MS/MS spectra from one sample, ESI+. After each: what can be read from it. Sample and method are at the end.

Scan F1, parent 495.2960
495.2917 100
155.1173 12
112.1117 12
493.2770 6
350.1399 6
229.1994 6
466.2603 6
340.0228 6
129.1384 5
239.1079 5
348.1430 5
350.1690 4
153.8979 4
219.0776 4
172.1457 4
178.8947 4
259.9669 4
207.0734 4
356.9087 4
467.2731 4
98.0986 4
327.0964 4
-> Small ions: 129.1384 C7H17N2+, 112.1117 C7H14N+. It comes off at 1.8 min.

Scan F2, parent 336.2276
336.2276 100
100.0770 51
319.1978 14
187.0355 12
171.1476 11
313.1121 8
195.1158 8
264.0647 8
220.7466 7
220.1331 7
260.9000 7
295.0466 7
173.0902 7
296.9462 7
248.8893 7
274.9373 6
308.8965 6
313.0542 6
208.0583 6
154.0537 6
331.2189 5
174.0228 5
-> Ion formula probably C18H30N3O3+. This scan alone may not settle the call. It comes off at 1.4 min.

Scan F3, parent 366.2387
366.2367 100 precursor
236.1310 71
137.0594 21 C8H9O2+
257.9543 10
143.0065 10
237.1271 9 C17H17O+
291.0782 8
142.0803 8
193.0426 8
219.1522 8
348.9124 7
202.0235 7
245.0781 7
315.0537 7
236.0963 6
120.0823 6
200.0170 6
213.0616 6
118.0853 6 C5H12NO2+
220.1392 6
356.2000 6
178.0944 5
-> Ion C19H32N3O4+, likely [M+H]+ of C19H31N3O4; structure open. This scan alone may not settle the call. Confidence 0.90. It comes off at 1.9 min.
Candidates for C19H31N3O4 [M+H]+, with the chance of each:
- COc1cc(CCC(=O)NCCCNCCCCNC(C)=O)ccc1O (in silico), p=18%
- other, p=82%

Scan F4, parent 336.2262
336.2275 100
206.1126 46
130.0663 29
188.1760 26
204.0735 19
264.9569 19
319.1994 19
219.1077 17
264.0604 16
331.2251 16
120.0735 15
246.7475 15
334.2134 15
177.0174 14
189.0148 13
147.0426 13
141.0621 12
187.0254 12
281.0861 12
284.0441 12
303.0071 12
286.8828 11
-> Ion formula probably C18H30N3O3+. This scan alone may not settle the call. Some main peaks are unassigned, so the spectrum may be mixed. It comes off at 2.0 min.

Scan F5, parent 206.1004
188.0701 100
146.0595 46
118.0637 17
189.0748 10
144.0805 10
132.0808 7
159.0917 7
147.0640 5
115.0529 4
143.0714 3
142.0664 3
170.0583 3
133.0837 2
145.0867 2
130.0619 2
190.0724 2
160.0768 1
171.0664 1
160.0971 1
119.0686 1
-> Small ions: 144.0805 C10H10N+, 132.0808 C9H10N+. It comes off at 0.9 min.

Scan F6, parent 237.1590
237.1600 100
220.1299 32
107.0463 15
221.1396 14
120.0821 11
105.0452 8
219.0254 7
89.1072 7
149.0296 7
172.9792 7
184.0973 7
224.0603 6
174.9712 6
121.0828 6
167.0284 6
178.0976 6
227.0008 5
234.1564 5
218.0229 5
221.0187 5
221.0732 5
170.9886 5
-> Ion formula probably C13H21N2O2+. It comes off at 0.7 min.

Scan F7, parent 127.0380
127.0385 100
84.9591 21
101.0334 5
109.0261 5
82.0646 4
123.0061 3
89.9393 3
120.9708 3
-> Ion formula probably C6H7O3+. This scan alone may not settle the call. It comes off at 0.9 min.

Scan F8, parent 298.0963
136.0607 100 C5H6N5+
298.0974 16 precursor
268.9504 10
169.1591 7
280.9178 7
274.9153 7
126.0277 6
273.1335 6
104.0175 6 C3H6NOS+
203.0457 6 C10H7N2O3+ loss of CH9N3S
234.0152 6
165.1610 6
257.2475 6
265.0454 6
137.0601 5 C8H9O2+
145.0205 5
215.1384 5
251.2470 4
296.2048 4
145.1600 4
236.1327 4
-> Tentatively 5'-methylthioadenosine, CSCC1OC(n2cnc3c(N)ncnc32)C(O)C1O (C11H15N5O3S, [M+H]+). This scan alone may not settle the call. Confidence 0.52. It comes off at 1.1 min.
Candidates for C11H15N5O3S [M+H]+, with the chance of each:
- 5'-methylthioadenosine, CSCC1OC(n2cnc3c(N)ncnc32)C(O)C1O, p=52%
- CSC1C(O)C(CO)OC1n1cnc2c(N)ncnc21, p=9%
- CC1(n2cnc3c(N)ncnc32)OC(CO)C(O)C1S, p=4%
- other, p=35%

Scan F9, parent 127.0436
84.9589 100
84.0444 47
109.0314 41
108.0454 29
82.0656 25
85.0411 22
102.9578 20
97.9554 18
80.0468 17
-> Small ions: 82.0656 C5H8N+. It comes off at 1.3 min.

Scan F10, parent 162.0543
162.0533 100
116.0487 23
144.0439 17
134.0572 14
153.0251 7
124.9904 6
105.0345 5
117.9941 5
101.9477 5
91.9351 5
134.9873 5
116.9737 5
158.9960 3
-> Mass differences fit H2O to 144.0439, CH2O2 to 116.0487. It comes off at 1.5 min.

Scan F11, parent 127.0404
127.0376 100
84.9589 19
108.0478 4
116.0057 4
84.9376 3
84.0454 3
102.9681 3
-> Likely inorganic or metal-containing ion. Confidence 0.80. It comes off at 0.8 min.

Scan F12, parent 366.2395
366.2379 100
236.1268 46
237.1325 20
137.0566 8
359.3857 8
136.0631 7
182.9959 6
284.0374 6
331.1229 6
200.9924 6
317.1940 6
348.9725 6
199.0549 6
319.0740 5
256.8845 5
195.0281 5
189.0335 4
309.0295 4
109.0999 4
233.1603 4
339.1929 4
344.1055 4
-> Composition C19H32N3O4+; not identified further. This scan alone may not settle the call. It comes off at 1.9 min.

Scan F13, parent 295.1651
136.0762 100 C8H10NO+
295.1682 21 precursor
121.0639 12 C8H9O+
137.0788 10
201.0036 9
237.1642 8
85.0969 5
120.0838 5
121.9776 5
105.0078 5
191.0554 5
122.0680 5
280.0271 5
130.0808 4
201.1193 4
91.0504 4 C2H7N2O2+
217.1025 4
126.0377 4
203.7680 4
166.0880 4
193.9986 4
249.1591 4
-> [M+H]+ of C15H22N2O4; a weak lead is H-Tyr-Ile-OH, CCC(C)C(NC(=O)C(N)Cc1ccc(O)cc1)C(=O)O or something close to it. Confidence 0.56. It comes off at 1.9 min.
Candidates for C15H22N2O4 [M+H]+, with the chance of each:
- H-Tyr-Leu-OH, CC(C)CC(NC(=O)C(N)Cc1ccc(O)cc1)C(=O)O, p=15%
- CCCCC(NC(=O)C(N)Cc1ccc(O)cc1)C(=O)O, p=4%
- H-Tyr-Ile-OH, CCC(C)C(NC(=O)C(N)Cc1ccc(O)cc1)C(=O)O, p=4%
- other, p=77%

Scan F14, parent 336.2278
336.2298 100 precursor
206.1175 83 C12H16NO2+
334.2097 10
147.0421 10
188.1749 9 C9H22N3O+
189.1806 6
204.1017 5 C12H14NO2+
107.0518 4
220.0295 4
283.0297 4
226.9903 4
119.0518 4
207.1275 4
100.0758 4 C5H10NO+
321.1264 3
326.0940 3
114.0886 3
213.0767 3
203.9898 3
150.9394 3
315.0742 3
264.0070 3
-> Ion C18H30N3O3+, likely [M+H]+ of C18H29N3O3; structure open. This scan alone may not settle the call. Confidence 0.91. It comes off at 1.6 min.
Candidates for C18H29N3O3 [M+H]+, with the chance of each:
- CC(=O)NCCCCNCCCNC(=O)CCc1ccc(O)cc1 (in silico), p=20%
- other, p=80%

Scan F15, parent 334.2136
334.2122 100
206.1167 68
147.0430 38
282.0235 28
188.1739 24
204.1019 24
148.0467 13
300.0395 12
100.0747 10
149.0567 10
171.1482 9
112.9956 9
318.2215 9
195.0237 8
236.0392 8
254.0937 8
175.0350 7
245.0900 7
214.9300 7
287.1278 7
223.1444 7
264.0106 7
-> Ion formula probably C18H28N3O3+. This scan alone may not settle the call. It comes off at 1.6 min.

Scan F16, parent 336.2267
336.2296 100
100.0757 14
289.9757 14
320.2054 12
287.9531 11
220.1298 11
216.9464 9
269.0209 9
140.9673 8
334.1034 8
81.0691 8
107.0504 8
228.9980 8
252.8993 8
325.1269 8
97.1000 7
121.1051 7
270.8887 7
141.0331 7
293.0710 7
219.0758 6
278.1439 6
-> Ion formula probably C18H30N3O3+. This scan alone may not settle the call. It comes off at 1.3 min.

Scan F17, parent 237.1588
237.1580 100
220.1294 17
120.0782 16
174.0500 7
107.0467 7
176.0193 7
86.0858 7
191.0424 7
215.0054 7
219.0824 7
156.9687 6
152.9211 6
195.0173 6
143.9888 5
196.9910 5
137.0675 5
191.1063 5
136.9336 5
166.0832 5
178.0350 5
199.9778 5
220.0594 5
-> Composition C13H21N2O2+; not identified further. This scan alone may not settle the call. It comes off at 0.7 min.

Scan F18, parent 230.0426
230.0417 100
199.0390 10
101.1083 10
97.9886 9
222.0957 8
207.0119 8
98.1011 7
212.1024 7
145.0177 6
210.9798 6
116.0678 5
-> Ion formula probably C10H9NNaO4+. This ion alone may not settle the call. It comes off at 1.5 min.

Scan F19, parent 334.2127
334.2104 100 precursor
206.1175 61 C12H16NO2+
147.0436 42 C9H7O2+
188.1764 32 C9H22N3O+
282.0286 27
204.1012 17 C12H14NO2+
119.0464 11 C3H7N2O3+
149.0564 9
171.1489 9 C9H19N2O+
282.3121 9
236.0253 9
205.1001 9 C16H13+
151.0936 8
210.0422 8
283.0139 8
176.0025 7
107.0495 7 C7H7O+
300.0364 7
270.0680 6
331.2228 6
254.0333 6
207.1319 6
-> Ion C18H28N3O3+, likely [M+H]+ of C18H27N3O3; structure open. This scan alone may not settle the call. Confidence 0.83. It comes off at 1.6 min.
Candidates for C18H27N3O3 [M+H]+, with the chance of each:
- CC(=O)NCCCNCCCCNC(=O)C=Cc1ccc(O)cc1 (in silico), p=17%
- other, p=83%

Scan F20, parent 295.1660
136.0751 100 C8H10NO+
295.1649 25 precursor
217.0493 12
261.1562 8
118.0647 8 C8H8N+
141.0602 7
97.9906 7
152.9876 7
166.0595 6
208.0060 6
235.0546 6
265.1028 6
286.1134 6
194.9857 6
199.0384 6
207.0498 6
268.9011 6
261.0619 6
121.0678 5
132.1030 5 C6H14NO2+
150.0728 5
105.0345 5 C7H5O+
-> [M+H]+ of C15H22N2O4; a weak lead is H-Tyr-Leu-OH, CC(C)CC(NC(=O)C(N)Cc1ccc(O)cc1)C(=O)O or something close to it. Confidence 0.58. It comes off at 1.9 min.
Candidates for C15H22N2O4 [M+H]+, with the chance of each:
- H-Tyr-Leu-OH, CC(C)CC(NC(=O)C(N)Cc1ccc(O)cc1)C(=O)O, p=14%
- other, p=86%

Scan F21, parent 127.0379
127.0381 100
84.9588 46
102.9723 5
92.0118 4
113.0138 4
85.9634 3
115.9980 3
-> Likely inorganic or metal-containing ion. Confidence 0.80. It comes off at 1.1 min.

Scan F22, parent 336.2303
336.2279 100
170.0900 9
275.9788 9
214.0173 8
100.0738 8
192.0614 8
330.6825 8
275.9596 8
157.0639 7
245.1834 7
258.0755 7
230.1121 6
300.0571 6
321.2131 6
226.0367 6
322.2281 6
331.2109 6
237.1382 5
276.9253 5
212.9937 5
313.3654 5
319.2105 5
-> Ion formula probably C18H30N3O3+. This scan alone may not settle the call. It comes off at 1.3 min.

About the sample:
Organism: Homo sapiens
Instrument: impact
Preparation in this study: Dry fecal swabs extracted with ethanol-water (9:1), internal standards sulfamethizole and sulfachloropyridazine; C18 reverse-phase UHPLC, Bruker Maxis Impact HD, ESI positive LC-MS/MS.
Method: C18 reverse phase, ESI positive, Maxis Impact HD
Clinical group: healthy
Time: day 0
Material: feces
Extract: ethanol-water (9:1)
Title: Malawi Legume Study
Tags: Stool, metabolomics
